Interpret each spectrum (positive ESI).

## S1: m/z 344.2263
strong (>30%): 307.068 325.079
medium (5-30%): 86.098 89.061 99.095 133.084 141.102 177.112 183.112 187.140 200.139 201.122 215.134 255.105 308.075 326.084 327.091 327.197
Ion formula probably C14H34NO8+. This spectrum alone may not be enough to confirm it. Some main peaks are unassigned, so the spectrum may be mixed. Eluted at 3.0 min.

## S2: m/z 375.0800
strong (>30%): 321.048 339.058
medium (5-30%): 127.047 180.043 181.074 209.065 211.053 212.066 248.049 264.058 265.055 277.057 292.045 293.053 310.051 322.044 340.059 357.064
Neutral losses: 2 H2O to 339.058, 3 H2O to 321.048. Assigned ions: 339.058 C17H11N2O6+, 321.048 C17H9N2O5+. Ion formula probably C17H15N2O8+. Eluted at 1.2 min.

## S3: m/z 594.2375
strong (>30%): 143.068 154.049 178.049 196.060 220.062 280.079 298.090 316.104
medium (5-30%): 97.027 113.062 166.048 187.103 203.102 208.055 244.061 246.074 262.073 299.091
C25H40NO15+; most likely C25H39NO15 as [M+H]+. No structure assigned. Eluted at 2.9 min.

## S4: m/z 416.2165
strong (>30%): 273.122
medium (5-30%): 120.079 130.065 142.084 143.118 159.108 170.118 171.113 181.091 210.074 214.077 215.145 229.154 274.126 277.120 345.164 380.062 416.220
By mass alone: 170.118 C9H16NO2+, 143.118 C7H15N2O+, 130.065 C9H8N+. No confident formula. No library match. Eluted at 3.3 min.

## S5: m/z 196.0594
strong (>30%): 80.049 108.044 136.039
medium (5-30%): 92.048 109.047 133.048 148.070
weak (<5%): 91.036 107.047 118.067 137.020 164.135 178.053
Neutral losses: C2H4O2 to 136.039. Fragments: 136.039 C7H6NO2+, 108.044 C6H6NO+, 80.049 C5H6N+. Likely N-Acetyl Mesalazine, CC(=O)Nc1ccc(O)c(C(=O)O)c1 or a close isomer (C9H9NO4, [M+H]+). Eluted at 1.3 min.
Chance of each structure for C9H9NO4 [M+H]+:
  0.41 N-Acetyl Mesalazine, CC(=O)Nc1ccc(O)c(C(=O)O)c1
  0.59 other

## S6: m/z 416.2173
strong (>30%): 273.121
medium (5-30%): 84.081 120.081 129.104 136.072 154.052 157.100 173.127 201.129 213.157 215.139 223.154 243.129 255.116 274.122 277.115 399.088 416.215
By mass alone: 120.081 C8H10N+, 84.081 C5H10N+. No confident formula. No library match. Eluted at 3.3 min.

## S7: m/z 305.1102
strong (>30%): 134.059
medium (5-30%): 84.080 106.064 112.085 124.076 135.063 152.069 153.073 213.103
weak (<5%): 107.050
C15H17N2O5+; most likely C15H16N2O5 as [M+H]+. No structure assigned. Eluted at 2.7 min.

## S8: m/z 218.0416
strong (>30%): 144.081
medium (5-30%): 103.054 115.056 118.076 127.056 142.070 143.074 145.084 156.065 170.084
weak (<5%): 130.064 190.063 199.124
Ion formula C9H9NNaO4+; adduct and structure open. Another ion of the same compound would help confirm this. Some main peaks are unassigned, so the spectrum may be mixed. Eluted at 2.9 min.

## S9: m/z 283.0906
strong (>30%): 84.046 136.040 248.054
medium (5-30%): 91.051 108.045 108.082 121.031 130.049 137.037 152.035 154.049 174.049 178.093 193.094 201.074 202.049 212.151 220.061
Neutral losses: H2O + NH3 to 248.054, C5H7NO3 to 154.049. [M+H]+ of C12H14N2O6; best candidate, uncertain: NC(CCC(=O)Nc1ccc(O)c(C(=O)O)c1)C(=O)O. Likely class: Carboxylic acids and derivatives. Eluted at 1.4 min.
Chance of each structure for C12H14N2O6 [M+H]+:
  0.52 NC(CCC(=O)Nc1ccc(O)c(C(=O)O)c1)C(=O)O
  0.04 Nc1ccc(O)c(C(=O)O)c1C(=O)CCC(N)C(=O)O
  0.44 other

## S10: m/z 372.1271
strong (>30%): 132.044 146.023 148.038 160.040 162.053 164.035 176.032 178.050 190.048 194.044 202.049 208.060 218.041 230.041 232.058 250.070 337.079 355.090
Formula candidates: C16H22NO9+ 0.67; C17H26NO4S2+ 0.11. Under C16H22NO9+: main product ions: 178.050 C9H8NO3+, 164.035 C8H6NO3+, 160.040 C9H6NO2+. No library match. Eluted at 3.0 min.

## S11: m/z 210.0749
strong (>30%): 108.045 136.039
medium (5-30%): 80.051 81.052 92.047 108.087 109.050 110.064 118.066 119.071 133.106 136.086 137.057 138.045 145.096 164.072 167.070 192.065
Neutral losses: H2O to 192.065. By mass alone: 108.045 C6H6NO+. Formula candidates: C10H12NO4+ 0.96. Top candidate: [M+H]+ of C10H11NO4. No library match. Eluted at 3.3 min.

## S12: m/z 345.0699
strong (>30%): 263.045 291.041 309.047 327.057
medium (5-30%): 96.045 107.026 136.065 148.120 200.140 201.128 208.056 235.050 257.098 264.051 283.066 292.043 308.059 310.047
Fragment formulas: 309.047 C16H9N2O5+, 96.045 C5H6NO+. Ion formula probably C16H13N2O7+. Eluted at 2.5 min.

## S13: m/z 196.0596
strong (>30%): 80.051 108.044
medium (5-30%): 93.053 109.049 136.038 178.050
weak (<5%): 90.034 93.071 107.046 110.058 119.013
Neutral losses: C2H4O2 to 136.038. Likely N-Acetyl Mesalazine, CC(=O)Nc1ccc(O)c(C(=O)O)c1 (C9H9NO4, [M+H]+). A better scan would help confirm this. Eluted at 2.4 min.
Chance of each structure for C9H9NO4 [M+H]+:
  0.82 N-Acetyl Mesalazine, CC(=O)Nc1ccc(O)c(C(=O)O)c1
  0.18 other

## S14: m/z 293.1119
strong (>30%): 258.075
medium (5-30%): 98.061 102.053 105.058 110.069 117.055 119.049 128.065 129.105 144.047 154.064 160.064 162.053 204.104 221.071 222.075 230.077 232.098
Neutral losses: H2O + NH3 to 258.075. Ion formula probably C14H17N2O5+. Eluted at 3.3 min.

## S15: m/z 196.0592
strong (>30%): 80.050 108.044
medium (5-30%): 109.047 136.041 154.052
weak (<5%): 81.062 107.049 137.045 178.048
Fragment formulas: 178.048 C9H8NO3+, 108.044 C6H6NO+, 107.049 C7H7O+, 80.050 C5H6N+. Likely N-Acetyl Mesalazine, CC(=O)Nc1ccc(O)c(C(=O)O)c1 or a close isomer (C9H9NO4, [M+H]+). Eluted at 1.9 min.
Chance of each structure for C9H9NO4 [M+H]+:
  0.41 N-Acetyl Mesalazine, CC(=O)Nc1ccc(O)c(C(=O)O)c1
  0.59 other

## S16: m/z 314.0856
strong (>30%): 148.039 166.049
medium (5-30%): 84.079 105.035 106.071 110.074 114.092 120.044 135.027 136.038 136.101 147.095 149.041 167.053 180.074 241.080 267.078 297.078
Main product ions: 166.049 C8H8NO3+, 148.039 C8H6NO2+. Ion formula probably C13H16NO8+. Eluted at 3.2 min.

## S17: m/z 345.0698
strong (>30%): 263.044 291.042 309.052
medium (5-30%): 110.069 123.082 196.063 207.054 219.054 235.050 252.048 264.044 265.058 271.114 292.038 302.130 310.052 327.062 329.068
Formula candidates: C11H18N2NaO7S+ 0.41. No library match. Eluted at 2.5 min.

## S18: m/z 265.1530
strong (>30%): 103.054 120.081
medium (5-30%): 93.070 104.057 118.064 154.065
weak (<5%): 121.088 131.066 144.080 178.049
[M+H]+ of C14H20N2O3; a weak lead is Phenylalanylvaline, CC(C)C(NC(=O)C(N)Cc1ccccc1)C(=O)O or something close to it. Likely class: Carboxylic acids and derivatives. Eluted at 2.8 min.
Chance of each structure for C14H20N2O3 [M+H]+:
  0.62 Phenylalanylvaline, CC(C)C(NC(=O)C(N)Cc1ccccc1)C(=O)O
  0.38 other

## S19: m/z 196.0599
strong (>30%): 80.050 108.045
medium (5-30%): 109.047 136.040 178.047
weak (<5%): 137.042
Neutral losses: C2H4O2 to 136.040. By mass alone: 108.045 C6H6NO+. No confident formula. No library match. Eluted at 2.7 min.

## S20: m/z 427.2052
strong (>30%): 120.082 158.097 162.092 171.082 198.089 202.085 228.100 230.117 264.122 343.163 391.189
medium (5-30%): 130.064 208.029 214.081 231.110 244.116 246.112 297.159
No confident formula. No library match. Eluted at 2.8 min.

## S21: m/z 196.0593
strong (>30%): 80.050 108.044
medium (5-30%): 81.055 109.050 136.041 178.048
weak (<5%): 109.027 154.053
Likely N-Acetyl Mesalazine, CC(=O)Nc1ccc(O)c(C(=O)O)c1 or a close isomer (C9H9NO4, [M+H]+). Eluted at 2.4 min.
Chance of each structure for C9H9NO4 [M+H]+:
  0.44 N-Acetyl Mesalazine, CC(=O)Nc1ccc(O)c(C(=O)O)c1
  0.56 other

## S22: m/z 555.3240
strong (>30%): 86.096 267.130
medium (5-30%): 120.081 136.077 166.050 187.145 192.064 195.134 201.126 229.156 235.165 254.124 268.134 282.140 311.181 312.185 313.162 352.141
By mass alone: 120.081 C8H10N+, 86.096 C5H12N+. No confident formula. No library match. Eluted at 3.3 min.

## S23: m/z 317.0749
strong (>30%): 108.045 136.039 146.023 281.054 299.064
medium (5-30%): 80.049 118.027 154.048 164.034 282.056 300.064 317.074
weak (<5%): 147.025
Neutral losses: H2O to 299.064, 2 H2O to 281.054. By mass alone: 108.045 C6H6NO+, 80.049 C5H6N+. Formula candidates: C15H13N2O6+ 0.85. Top candidate: [M+H]+ of C15H12N2O6. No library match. Eluted at 3.1 min.

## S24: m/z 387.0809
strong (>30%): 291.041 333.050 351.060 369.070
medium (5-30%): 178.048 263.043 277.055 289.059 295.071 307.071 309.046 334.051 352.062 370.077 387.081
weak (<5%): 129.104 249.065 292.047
Neutral losses: H2O to 369.070, 2 H2O to 351.060, 3 H2O to 333.050. C18H15N2O8+; most likely C18H14N2O8 as [M+H]+. No structure assigned. Eluted at 2.8 min.

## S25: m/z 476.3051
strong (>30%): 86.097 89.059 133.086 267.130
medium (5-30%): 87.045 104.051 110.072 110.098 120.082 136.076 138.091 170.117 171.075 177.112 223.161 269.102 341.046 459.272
Ion formula probably C20H46NO11+. Eluted at 3.3 min.

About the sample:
Mass spectrometer: maXis
Study design: Fecal sample LC-MS/MS data from patients with varying inflammatory bowel disease severity.
Run details: run type: blank
Dataset: IBD Severity
